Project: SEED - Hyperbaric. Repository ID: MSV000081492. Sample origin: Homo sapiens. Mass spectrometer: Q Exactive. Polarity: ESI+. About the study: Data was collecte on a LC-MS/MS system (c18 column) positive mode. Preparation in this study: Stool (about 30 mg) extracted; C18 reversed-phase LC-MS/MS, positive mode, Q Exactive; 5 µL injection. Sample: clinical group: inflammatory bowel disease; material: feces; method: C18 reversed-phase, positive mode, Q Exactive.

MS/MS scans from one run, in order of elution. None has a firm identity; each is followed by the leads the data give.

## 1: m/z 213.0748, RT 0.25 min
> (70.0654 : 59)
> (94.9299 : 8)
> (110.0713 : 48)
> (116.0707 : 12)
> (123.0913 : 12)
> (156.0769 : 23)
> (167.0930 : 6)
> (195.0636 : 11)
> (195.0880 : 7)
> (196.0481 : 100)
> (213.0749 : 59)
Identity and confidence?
[M+K]+ of C6H14N4O2; best candidate, uncertain: Arginine, NC(N)=NCCCC(N)C(=O)O.
Structure candidates for C6H14N4O2 [M+K]+, most likely first: Arginine, NC(N)=NCCCC(N)C(=O)O 58%; something else 42%
Assigned peaks: 70.0654 C4H8N+; 110.0713 C5H8N3+; 116.0707 C5H10NO2+ (loss of CH4KN3); 156.0769 C6H10N3O2+ (loss of H4KN); 195.0636 C6H12KN4O+ (loss of H2O); 196.0481 C6H11KN3O2+ (loss of NH3); 213.0749 precursor

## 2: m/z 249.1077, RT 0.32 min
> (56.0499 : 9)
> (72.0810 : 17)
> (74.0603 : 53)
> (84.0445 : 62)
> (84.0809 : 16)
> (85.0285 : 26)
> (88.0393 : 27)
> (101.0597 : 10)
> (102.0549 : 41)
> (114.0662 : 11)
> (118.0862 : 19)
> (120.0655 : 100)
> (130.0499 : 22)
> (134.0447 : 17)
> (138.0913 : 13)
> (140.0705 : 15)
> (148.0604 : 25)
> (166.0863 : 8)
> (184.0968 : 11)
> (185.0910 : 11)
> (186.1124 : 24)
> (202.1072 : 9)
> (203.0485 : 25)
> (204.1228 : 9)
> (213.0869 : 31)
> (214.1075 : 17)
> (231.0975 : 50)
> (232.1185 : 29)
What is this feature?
[M+H]+ of C9H16N2O6; a weak lead is Glu-Thr, CC(O)C(NC(=O)C(N)CCC(=O)O)C(=O)O or something close to it.
Structure candidates for C9H16N2O6 [M+H]+, most likely first: gamma-glutamylthreonine, CC(O)C(NC(=O)CCC(N)C(=O)O)C(=O)O 10%; Glu-Thr, CC(O)C(NC(=O)C(N)CCC(=O)O)C(=O)O 7%; something else 83%
Assigned peaks: 56.0499 C3H6N+; 72.0810 C4H10N+; 74.0603 C3H8NO+; 84.0445 C4H6NO+; 84.0809 C5H10N+; 85.0285 C4H5O2+; 88.0393 C3H6NO2+; 101.0597 C5H9O2+; 102.0549 C4H8NO2+; 118.0862 C5H12NO2+; 120.0655 C4H10NO3+; 130.0499 C5H8NO3+; 134.0447 C4H8NO4+; 138.0913 C8H12NO+; 140.0705 C7H10NO2+; 148.0604 C5H10NO4+; 213.0869 C9H13N2O4+ (loss of 2 H2O); 231.0975 C9H15N2O5+ (loss of H2O)

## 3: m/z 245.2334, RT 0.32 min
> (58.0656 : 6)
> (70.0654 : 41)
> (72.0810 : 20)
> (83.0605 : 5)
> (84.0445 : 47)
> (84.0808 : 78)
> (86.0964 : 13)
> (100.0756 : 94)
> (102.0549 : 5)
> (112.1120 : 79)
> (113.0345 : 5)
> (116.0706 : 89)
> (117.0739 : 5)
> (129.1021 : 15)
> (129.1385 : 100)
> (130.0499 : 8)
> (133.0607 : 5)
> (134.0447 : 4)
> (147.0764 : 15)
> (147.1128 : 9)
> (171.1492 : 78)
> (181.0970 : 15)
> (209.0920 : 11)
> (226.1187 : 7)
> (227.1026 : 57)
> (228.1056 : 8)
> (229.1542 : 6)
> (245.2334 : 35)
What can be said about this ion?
By mass alone: 171.1492 C9H19N2O+, 129.1385 C7H17N2+, 129.1021 C6H13N2O+, 112.1120 C7H14N+, 100.0756 C5H10NO+, 86.0964 C5H12N+, 84.0808 C5H10N+, 72.0810 C4H10N+, 70.0654 C4H8N+, 58.0656 C3H8N+. Possible markers: 84.0808 (lysine or pipecolate immonium), 70.0654 (proline immonium). Formula: undetermined. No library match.

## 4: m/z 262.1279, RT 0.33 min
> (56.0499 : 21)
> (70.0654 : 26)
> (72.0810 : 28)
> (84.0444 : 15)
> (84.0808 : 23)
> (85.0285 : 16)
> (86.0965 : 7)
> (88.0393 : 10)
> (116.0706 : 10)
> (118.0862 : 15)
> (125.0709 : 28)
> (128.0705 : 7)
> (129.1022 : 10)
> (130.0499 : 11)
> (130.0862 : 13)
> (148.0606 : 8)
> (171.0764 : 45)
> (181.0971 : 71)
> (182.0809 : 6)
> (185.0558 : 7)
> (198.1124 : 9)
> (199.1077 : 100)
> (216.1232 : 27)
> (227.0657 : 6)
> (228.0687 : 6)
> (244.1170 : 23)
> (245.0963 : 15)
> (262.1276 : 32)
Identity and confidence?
Best ion formula, uncertain: C11H20NO6+. This scan alone may not settle the call.

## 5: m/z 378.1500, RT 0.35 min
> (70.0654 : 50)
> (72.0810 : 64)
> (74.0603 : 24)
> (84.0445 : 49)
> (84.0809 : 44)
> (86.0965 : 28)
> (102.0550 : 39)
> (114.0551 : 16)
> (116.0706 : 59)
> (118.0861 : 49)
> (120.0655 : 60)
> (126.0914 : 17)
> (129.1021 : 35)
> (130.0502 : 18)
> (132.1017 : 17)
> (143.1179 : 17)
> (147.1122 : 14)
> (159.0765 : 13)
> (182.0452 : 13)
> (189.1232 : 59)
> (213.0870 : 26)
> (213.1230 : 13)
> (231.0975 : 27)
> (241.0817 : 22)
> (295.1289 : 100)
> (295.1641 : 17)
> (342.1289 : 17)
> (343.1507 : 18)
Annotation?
Precursor loses 2 H2O to 342.1289. Formula candidates: C14H24N3O9+ (93% of fragment height). If right, neutral C14H23N3O9, [M+H]+. If C14H24N3O9+: fragment formulas: 342.1289 C14H20N3O7+, 241.0817 C10H13N2O5+, 231.0975 C9H15N2O5+, 213.1230 C10H17N2O3+, 213.0870 C9H13N2O4+, 189.1232 C8H17N2O3+, 182.0452 C8H8NO4+, 159.0765 C6H11N2O3+, 147.1122 C6H15N2O2+, 143.1179 C7H15N2O+, 132.1017 C6H14NO2+, 130.0502 C5H8NO3+, 129.1021 C6H13N2O+, 126.0914 C7H12NO+, 120.0655 C4H10NO3+, 118.0861 C5H12NO2+, 116.0706 C5H10NO2+, 114.0551 C5H8NO2+, 102.0550 C4H8NO2+, 86.0965 C5H12N+, 84.0809 C5H10N+, 84.0445 C4H6NO+, 74.0603 C3H8NO+, 72.0810 C4H10N+, 70.0654 C4H8N+. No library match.

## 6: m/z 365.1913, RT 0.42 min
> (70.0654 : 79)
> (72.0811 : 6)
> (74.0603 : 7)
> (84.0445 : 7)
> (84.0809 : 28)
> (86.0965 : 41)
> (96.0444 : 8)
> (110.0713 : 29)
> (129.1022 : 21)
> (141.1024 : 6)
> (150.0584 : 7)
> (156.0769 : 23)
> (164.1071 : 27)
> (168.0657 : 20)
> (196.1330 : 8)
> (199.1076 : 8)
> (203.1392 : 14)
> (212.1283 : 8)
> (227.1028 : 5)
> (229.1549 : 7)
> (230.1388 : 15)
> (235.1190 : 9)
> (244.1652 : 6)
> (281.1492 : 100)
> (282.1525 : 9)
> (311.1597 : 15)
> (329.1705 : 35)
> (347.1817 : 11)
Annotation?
Likely formula C15H28N2O8 ([M+H]+, ion C15H29N2O8+). This scan alone may not settle the call.
Assigned peaks: 70.0654 C4H8N+; 72.0811 C4H10N+; 74.0603 C3H8NO+; 84.0445 C4H6NO+; 84.0809 C5H10N+; 86.0965 C5H12N+; 96.0444 C5H6NO+; 129.1022 C6H13N2O+; 141.1024 C7H13N2O+; 164.1071 C10H14NO+; 168.0657 C8H10NO3+; 196.1330 C11H18NO2+; 199.1076 C9H15N2O3+; 203.1392 C9H19N2O3+; 212.1283 C11H18NO3+; 229.1549 C11H21N2O3+; 230.1388 C11H20NO4+; 281.1492 C14H21N2O4+ (loss of CH8O4); 311.1597 C15H23N2O5+ (loss of 3 H2O); 329.1705 C15H25N2O6+ (loss of 2 H2O); 347.1817 C15H27N2O7+ (loss of H2O)

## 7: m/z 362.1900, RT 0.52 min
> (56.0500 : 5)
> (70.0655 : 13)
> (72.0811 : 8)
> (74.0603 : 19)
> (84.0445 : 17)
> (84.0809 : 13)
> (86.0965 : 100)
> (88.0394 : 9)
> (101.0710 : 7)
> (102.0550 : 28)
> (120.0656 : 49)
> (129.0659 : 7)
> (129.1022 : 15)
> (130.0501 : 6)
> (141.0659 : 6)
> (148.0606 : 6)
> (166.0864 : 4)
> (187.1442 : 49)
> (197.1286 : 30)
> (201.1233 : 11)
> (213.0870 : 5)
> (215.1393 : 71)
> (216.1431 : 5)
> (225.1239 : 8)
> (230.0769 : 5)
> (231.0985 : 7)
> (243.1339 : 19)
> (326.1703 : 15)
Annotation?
[M+H]+ of C15H27N3O7; a weak lead is Leu-Thr-Glu, CC(C)CC(N)C(=O)NC(C(=O)NC(CCC(=O)O)C(=O)O)C(C)O or something close to it.
Structure candidates for C15H27N3O7 [M+H]+, most likely first: Leu-Glu-Thr, CC(C)CC(N)C(=O)NC(CCC(=O)O)C(=O)NC(C(=O)O)C(C)O 9%; Ile-Glu-Thr, CCC(C)C(N)C(=O)NC(CCC(=O)O)C(=O)NC(C(=O)O)C(C)O 5%; Leu-Thr-Glu, CC(C)CC(N)C(=O)NC(C(=O)NC(CCC(=O)O)C(=O)O)C(C)O 4%; something else 82%
Assigned peaks: 56.0500 C3H6N+; 70.0655 C4H8N+; 72.0811 C4H10N+; 74.0603 C3H8NO+; 84.0445 C4H6NO+; 84.0809 C5H10N+; 86.0965 C5H12N+; 88.0394 C3H6NO2+; 101.0710 C4H9N2O+; 102.0550 C4H8NO2+; 120.0656 C4H10NO3+; 129.0659 C5H9N2O2+; 129.1022 C6H13N2O+; 130.0501 C5H8NO3+; 141.0659 C6H9N2O2+; 148.0606 C5H10NO4+; 166.0864 C9H12NO2+; 187.1442 C9H19N2O2+; 197.1286 C10H17N2O2+; 201.1233 C9H17N2O3+; 213.0870 C9H13N2O4+; 215.1393 C10H19N2O3+; 225.1239 C11H17N2O3+; 230.0769 C8H12N3O5+; 231.0985 C9H15N2O5+; 243.1339 C11H19N2O4+; 326.1703 C15H24N3O5+ (loss of 2 H2O)

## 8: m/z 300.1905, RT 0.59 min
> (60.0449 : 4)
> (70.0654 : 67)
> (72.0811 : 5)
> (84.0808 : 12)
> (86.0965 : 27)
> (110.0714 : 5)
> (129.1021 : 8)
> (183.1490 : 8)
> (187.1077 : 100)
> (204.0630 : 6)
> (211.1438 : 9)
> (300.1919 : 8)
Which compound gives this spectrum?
Likely formula C14H25N3O4 ([M+H]+, ion C14H26N3O4+).
Structure candidates for C14H25N3O4 [M+H]+, most likely first: Ile-Pro-Ala, CCC(C)C(N)C(=O)N1CCCC1C(=O)NC(C)C(=O)O 16%; Leu-Pro-Ala, CC(C)CC(N)C(=O)N1CCCC1C(=O)NC(C)C(=O)O 11%; something else 73%
Assigned peaks: 60.0449 C2H6NO+; 70.0654 C4H8N+; 72.0811 C4H10N+; 84.0808 C5H10N+; 86.0965 C5H12N+; 110.0714 C5H8N3+; 129.1021 C6H13N2O+; 183.1490 C10H19N2O+; 187.1077 C8H15N2O3+; 211.1438 C11H19N2O2+ (loss of C3H7NO2); 300.1919 precursor

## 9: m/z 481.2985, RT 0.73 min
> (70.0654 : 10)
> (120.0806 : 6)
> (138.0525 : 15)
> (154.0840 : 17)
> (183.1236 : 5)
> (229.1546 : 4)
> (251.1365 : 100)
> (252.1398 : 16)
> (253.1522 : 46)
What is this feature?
By mass alone: 120.0806 C8H10N+, 70.0654 C4H8N+. Formula: undetermined. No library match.

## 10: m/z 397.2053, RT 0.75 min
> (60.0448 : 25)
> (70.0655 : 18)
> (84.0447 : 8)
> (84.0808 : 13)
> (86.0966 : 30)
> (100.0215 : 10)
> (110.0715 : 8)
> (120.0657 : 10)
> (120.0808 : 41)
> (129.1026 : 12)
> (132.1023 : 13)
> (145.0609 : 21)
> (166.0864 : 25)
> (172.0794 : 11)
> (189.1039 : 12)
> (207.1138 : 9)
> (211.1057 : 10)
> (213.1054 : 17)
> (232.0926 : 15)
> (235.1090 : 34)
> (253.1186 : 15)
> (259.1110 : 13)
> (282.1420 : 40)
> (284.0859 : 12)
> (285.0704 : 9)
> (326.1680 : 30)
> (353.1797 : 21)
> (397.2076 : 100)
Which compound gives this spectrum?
Likely formula C16H30N4O6 ([M+Na]+, ion C16H30N4NaO6+). Another ion of the same compound would help confirm this.
Assigned peaks: 60.0448 C2H6NO+; 70.0655 C4H8N+; 84.0447 C4H6NO+; 84.0808 C5H10N+; 86.0966 C5H12N+; 110.0715 C5H8N3+; 120.0657 C4H10NO3+; 120.0808 C8H10N+; 129.1026 C6H13N2O+; 132.1023 C6H14NO2+; 145.0609 C5H9N2O3+; 166.0864 C9H12NO2+; 211.1057 C8H16N2NaO3+; 232.0926 C8H14N3O5+; 253.1186 C12H17N2O4+; 282.1420 C11H21N3NaO4+; 284.0859 C9H15N3NaO6+; 326.1680 C13H25N3NaO5+ (loss of C3H5NO); 353.1797 C14H26N4NaO5+ (loss of C2H4O); 397.2076 precursor

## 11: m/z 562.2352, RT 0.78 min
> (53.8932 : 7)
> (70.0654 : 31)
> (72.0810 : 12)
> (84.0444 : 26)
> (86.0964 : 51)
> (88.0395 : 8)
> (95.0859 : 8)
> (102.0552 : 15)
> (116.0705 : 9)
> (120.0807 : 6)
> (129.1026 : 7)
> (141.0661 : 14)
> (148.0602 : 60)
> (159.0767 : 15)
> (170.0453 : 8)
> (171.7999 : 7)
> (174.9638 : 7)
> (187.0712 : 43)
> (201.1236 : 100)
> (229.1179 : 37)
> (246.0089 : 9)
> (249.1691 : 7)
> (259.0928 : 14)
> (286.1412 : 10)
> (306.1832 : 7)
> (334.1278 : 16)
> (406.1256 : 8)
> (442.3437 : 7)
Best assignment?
Best ion formula, uncertain: C22H36N5O12+.
Structure candidates for C22H35N5O12 [M+H]+, most likely first: CCC(C)C(NC(=O)C(N)CC(=O)O)C(=O)NCC(=O)NC(CCC(=O)O)C(=O)NC(CCC(=O)O)C(=O)O (in silico) 12%; something else 88%
Assigned peaks: 70.0654 C4H8N+; 72.0810 C4H10N+; 84.0444 C4H6NO+; 86.0964 C5H12N+; 88.0395 C3H6NO2+; 95.0859 C7H11+; 102.0552 C4H8NO2+; 116.0705 C5H10NO2+; 120.0807 C8H10N+; 129.1026 C6H13N2O+; 141.0661 C6H9N2O2+; 148.0602 C5H10NO4+; 159.0767 C6H11N2O3+; 187.0712 C7H11N2O4+; 201.1236 C9H17N2O3+; 229.1179 C10H17N2O4+; 246.0089 C4H8NO11+; 249.1691 C12H25O5+; 259.0928 C10H15N2O6+; 286.1412 C14H22O6+•; 334.1278 C17H20NO6+

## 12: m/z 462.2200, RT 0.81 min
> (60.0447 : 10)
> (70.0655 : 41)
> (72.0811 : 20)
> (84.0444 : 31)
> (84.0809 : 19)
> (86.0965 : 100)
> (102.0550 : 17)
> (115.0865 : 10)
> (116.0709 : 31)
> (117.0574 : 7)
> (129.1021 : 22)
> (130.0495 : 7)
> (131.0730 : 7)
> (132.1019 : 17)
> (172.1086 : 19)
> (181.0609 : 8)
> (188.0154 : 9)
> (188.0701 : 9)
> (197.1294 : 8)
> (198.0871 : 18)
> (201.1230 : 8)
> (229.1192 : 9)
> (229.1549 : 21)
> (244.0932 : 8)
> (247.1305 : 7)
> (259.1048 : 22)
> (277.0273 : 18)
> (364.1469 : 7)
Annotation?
Best ion formula, uncertain: C18H32N5O9+. This scan alone may not settle the call.
Assigned peaks: 60.0447 C2H6NO+; 70.0655 C4H8N+; 72.0811 C4H10N+; 84.0444 C4H6NO+; 84.0809 C5H10N+; 86.0965 C5H12N+; 102.0550 C4H8NO2+; 115.0865 C5H11N2O+; 116.0709 C5H10NO2+; 129.1021 C6H13N2O+; 130.0495 C5H8NO3+; 132.1019 C6H14NO2+; 172.1086 C7H14N3O2+; 181.0609 C8H9N2O3+; 188.0701 C11H10NO2+; 197.1294 C10H17N2O2+; 198.0871 C8H12N3O3+; 201.1230 C9H17N2O3+; 229.1192 C10H17N2O4+; 229.1549 C11H21N2O3+; 244.0932 C9H14N3O5+; 364.1469 C12H22N5O8+ (loss of C6H10O)

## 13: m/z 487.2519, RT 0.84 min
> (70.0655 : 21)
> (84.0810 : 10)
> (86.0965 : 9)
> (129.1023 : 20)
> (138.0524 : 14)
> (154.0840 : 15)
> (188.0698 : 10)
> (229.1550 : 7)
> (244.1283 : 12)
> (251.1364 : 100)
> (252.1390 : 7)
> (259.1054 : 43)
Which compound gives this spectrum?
By mass alone: 129.1023 C6H13N2O+, 86.0965 C5H12N+, 84.0810 C5H10N+, 70.0655 C4H8N+. Possible markers: 70.0655 (proline immonium). Formula: undetermined. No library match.

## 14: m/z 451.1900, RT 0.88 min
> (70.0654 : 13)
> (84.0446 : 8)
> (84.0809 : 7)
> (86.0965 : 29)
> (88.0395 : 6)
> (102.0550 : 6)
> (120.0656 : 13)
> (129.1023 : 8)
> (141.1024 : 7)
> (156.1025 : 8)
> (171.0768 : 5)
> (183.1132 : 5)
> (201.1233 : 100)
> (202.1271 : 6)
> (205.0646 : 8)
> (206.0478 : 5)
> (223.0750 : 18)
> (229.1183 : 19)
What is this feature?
By mass alone: 156.1025 C8H14NO2+, 141.1024 C7H13N2O+, 129.1023 C6H13N2O+, 120.0656 C4H10NO3+, 102.0550 C4H8NO2+, 88.0395 C3H6NO2+, 86.0965 C5H12N+, 84.0809 C5H10N+, 84.0446 C4H6NO+, 70.0654 C4H8N+. Possible markers: 86.0965 (leucine or isoleucine immonium). Formula candidates: C22H31N2O6S+ (96% of fragment height); C18H31N2O11+ (94% of fragment height). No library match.

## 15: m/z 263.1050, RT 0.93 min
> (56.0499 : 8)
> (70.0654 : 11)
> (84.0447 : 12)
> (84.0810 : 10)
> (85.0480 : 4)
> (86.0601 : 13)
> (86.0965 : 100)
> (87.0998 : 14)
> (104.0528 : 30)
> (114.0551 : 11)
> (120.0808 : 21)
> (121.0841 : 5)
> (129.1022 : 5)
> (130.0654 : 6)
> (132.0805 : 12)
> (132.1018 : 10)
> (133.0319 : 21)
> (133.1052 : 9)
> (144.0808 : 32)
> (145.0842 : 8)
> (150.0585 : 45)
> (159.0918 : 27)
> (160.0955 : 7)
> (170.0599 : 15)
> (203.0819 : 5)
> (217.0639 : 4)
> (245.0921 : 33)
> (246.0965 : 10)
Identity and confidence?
By mass alone: 159.0918 C10H11N2+, 144.0808 C10H10N+, 132.1018 C6H14NO2+, 132.0805 C9H10N+, 130.0654 C9H8N+, 120.0808 C8H10N+, 114.0551 C5H8NO2+, 86.0965 C5H12N+, 86.0601 C4H8NO+, 84.0810 C5H10N+, 84.0447 C4H6NO+, 70.0654 C4H8N+, 56.0499 C3H6N+. Possible markers: 159.0918 (tryptophan immonium), 120.0808 (phenylalanine immonium), 86.0965 (leucine or isoleucine immonium). Formula: undetermined. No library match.
